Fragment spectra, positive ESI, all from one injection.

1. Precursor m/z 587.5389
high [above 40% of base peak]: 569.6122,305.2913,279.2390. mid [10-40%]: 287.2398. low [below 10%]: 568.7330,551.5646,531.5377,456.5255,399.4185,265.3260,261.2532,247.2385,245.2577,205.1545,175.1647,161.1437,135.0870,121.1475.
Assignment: Ion formula probably C39H71O3+. This scan alone may not settle the call. Much of the strong signal is not assigned to this ion. Retention time: 59.0 min.

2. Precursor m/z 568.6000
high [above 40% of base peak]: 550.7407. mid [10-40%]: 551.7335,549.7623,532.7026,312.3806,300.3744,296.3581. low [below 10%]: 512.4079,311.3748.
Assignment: Ion formula probably C37H78NO2+. This scan alone may not settle the call. Retention time: 59.3 min.

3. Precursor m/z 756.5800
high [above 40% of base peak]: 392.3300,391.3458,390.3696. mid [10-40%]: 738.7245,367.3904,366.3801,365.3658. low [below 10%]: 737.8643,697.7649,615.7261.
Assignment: Ion formula probably C43H81NO7P+. The selected precursor is its M+2 isotope peak. Estimated probability 0.62. Retention time: 59.2 min.

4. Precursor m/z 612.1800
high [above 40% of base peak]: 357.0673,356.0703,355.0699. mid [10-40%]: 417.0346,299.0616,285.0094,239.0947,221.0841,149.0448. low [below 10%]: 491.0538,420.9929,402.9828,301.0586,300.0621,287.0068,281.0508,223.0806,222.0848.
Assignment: Likely siloxane background ion. This scan alone may not settle the call. Estimated probability 0.93. Retention time: 59.2 min.

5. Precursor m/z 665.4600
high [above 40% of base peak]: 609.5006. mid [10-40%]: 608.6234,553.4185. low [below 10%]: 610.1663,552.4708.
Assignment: The ion is C42H64O4P+. The selected precursor is its M+2 isotope peak. Retention time: 59.4 min.

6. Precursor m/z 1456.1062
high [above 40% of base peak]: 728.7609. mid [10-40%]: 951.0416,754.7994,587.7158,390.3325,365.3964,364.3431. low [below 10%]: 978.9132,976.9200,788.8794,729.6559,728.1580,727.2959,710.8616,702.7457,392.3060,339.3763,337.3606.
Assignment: Ion formula probably C82H157N2O14P2+. This ion alone may not settle the call. Much of the strong signal is not assigned to this ion. Retention time: 59.3 min.

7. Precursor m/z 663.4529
high [above 40% of base peak]: 551.3288 [C34H48O4P+],495.2657 [C30H40O4P+]. mid [10-40%]: 607.3912 [C38H56O4P+],439.2036 [C26H32O4P+]. low [below 10%]: 663.4531 [precursor].
Assignment: Likely Tris(2,4-di-tert-butylphenyl)phosphate, CC(C)(C)c1ccc(OP(=O)(Oc2ccc(C(C)(C)C)cc2C(C)(C)C)Oc2ccc(C(C)(C)C)cc2C(C)(C)C)c(C(C)(C)C)c1 (C42H63O4P, [M+H]+). Likely class: Organic phosphoric acids and derivatives. Estimated probability 0.80. Retention time: 59.3 min.
Possible structures for C42H63O4P [M+H]+ (probability): Tris(2,4-di-tert-butylphenyl)phosphate, CC(C)(C)c1ccc(OP(=O)(Oc2ccc(C(C)(C)C)cc2C(C)(C)C)Oc2ccc(C(C)(C)C)cc2C(C)(C)C)c(C(C)(C)C)c1 (80%); tris(3,5-ditert-butylphenyl) phosphate, CC(C)(C)c1cc(OP(=O)(Oc2cc(C(C)(C)C)cc(C(C)(C)C)c2)Oc2cc(C(C)(C)C)cc(C(C)(C)C)c2)cc(C(C)(C)C)c1 (4%); something else (16%)

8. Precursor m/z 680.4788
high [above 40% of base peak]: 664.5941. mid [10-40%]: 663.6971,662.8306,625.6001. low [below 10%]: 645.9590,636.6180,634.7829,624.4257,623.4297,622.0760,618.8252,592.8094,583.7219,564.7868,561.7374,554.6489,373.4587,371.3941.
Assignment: Ion formula probably C42H67NO4P+. This ion alone may not settle the call. Much of the strong signal is not assigned to this ion. Retention time: 59.4 min.

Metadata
Organism: Homo sapiens
MS platform: LTQ Orbitrap Velos
Preparation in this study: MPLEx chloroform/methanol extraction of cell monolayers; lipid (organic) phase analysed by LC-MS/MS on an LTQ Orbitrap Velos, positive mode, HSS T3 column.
Treatment: mock infection
Time: 0 h
Material: primary human airway epithelial cells
Method: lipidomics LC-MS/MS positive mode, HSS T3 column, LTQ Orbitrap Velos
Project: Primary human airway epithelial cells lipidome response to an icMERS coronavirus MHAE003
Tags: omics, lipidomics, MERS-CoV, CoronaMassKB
